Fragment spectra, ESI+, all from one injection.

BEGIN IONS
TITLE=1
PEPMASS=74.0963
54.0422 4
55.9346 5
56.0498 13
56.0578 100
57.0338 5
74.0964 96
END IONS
The ion is C4H12N+. RT = 4.8 min

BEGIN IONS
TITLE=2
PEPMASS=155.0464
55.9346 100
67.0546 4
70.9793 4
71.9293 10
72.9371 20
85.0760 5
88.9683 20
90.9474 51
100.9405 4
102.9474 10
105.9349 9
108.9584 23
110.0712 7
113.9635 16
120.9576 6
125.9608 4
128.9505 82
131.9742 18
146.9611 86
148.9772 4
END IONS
Likely inorganic or metal-containing ion. RT = 4.8 min

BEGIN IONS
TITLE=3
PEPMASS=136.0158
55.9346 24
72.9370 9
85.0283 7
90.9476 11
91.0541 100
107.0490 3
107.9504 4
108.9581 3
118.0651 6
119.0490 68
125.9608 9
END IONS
Likely inorganic or metal-containing ion. This scan alone may not settle the call. RT = 4.9 min

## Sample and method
Organism or sample type: Homo sapiens
Sample: material: serum (reference material SRM 971); method: LC-MS/MS positive, data-dependent MS2 setting IE2
Dataset: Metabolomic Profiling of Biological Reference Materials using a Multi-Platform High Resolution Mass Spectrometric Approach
